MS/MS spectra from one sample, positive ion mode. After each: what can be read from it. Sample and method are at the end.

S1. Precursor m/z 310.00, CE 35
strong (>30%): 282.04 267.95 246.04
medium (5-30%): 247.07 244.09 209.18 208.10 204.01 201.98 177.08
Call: Reads as inorganic or metal-containing ion. This scan alone may not settle the call. (p = 0.78). Observed at 3347 s.

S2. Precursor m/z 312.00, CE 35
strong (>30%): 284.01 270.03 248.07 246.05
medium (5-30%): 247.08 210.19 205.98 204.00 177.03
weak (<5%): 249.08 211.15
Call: Reads as inorganic or metal-containing ion. This scan alone may not settle the call. (p = 0.78). Observed at 3345 s.

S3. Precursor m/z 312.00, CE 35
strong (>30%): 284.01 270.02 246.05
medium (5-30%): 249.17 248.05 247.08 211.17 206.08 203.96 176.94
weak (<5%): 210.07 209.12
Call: Reads as inorganic or metal-containing ion. This scan alone may not settle the call. (p = 0.78). Observed at 3343 s.

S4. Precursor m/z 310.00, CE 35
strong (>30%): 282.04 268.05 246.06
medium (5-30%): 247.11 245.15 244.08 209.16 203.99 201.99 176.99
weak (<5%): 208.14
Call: Reads as inorganic or metal-containing ion. This scan alone may not settle the call. (p = 0.78). Observed at 3344 s.

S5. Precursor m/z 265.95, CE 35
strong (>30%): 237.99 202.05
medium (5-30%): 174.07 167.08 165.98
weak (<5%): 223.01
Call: Reads as inorganic or metal-containing ion. This scan alone may not settle the call. (p = 0.78). Observed at 3348 s.

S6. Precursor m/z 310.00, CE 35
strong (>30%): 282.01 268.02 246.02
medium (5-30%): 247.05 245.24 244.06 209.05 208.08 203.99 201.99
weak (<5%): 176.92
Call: Reads as inorganic or metal-containing ion. This scan alone may not settle the call. (p = 0.78). Observed at 3352 s.

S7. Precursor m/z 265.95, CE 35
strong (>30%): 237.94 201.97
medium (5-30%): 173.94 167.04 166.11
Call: Reads as inorganic or metal-containing ion. This scan alone may not settle the call. (p = 0.78). Observed at 3342 s.

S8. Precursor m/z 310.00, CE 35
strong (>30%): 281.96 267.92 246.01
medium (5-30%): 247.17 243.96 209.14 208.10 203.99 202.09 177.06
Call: Reads as inorganic or metal-containing ion. This scan alone may not settle the call. (p = 0.78). Observed at 3343 s.

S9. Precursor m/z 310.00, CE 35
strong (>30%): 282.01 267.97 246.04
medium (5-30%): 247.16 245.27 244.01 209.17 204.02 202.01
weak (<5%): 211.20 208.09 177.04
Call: Reads as inorganic or metal-containing ion. This scan alone may not settle the call. (p = 0.78). Observed at 3350 s.

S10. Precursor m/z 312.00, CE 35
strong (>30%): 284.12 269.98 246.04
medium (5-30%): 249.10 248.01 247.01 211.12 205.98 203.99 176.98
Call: Reads as inorganic or metal-containing ion. This scan alone may not settle the call. (p = 0.78). Observed at 3349 s.

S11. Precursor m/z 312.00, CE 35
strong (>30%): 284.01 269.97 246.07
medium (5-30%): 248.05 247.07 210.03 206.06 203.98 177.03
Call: Reads as inorganic or metal-containing ion. This scan alone may not settle the call. (p = 0.78). Observed at 3352 s.

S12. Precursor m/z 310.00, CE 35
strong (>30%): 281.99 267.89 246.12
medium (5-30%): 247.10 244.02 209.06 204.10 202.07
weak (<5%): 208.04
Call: Reads as inorganic or metal-containing ion. This scan alone may not settle the call. (p = 0.78). Observed at 3349 s.

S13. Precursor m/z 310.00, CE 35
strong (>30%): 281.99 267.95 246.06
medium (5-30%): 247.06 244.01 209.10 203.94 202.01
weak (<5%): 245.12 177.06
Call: Reads as inorganic or metal-containing ion. This scan alone may not settle the call. (p = 0.78). Observed at 3346 s.

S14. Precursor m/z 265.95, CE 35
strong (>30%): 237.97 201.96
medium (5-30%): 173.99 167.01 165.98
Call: Reads as inorganic or metal-containing ion. This scan alone may not settle the call. (p = 0.78). Observed at 3351 s.

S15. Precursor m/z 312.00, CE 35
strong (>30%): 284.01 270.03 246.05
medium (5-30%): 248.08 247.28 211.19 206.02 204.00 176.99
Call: Reads as inorganic or metal-containing ion. This scan alone may not settle the call. (p = 0.78). Observed at 3350 s.

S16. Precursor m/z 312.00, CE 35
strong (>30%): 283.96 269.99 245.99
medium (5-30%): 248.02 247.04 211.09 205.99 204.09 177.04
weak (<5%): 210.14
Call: Reads as inorganic or metal-containing ion. This scan alone may not settle the call. (p = 0.78). Observed at 3341 s.

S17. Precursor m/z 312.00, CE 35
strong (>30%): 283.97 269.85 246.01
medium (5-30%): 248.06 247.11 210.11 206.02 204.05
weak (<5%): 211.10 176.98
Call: Reads as inorganic or metal-containing ion. This scan alone may not settle the call. (p = 0.78). Observed at 3347 s.

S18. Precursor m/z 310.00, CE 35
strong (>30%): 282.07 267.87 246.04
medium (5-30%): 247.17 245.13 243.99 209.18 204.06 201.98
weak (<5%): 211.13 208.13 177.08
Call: Reads as inorganic or metal-containing ion. This scan alone may not settle the call. (p = 0.78). Observed at 3341 s.

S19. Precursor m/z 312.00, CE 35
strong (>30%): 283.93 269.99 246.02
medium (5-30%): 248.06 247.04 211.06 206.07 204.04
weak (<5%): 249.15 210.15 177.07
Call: Reads as inorganic or metal-containing ion. This scan alone may not settle the call. (p = 0.78). Observed at 3346 s.

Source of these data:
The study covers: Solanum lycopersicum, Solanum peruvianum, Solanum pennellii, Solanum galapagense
Instrument: LTQ-FT (Thermo Fisher Scientific)
Sample: tissue: fruit; cultivar: LA1408; organism: Solanum galapagense
Study: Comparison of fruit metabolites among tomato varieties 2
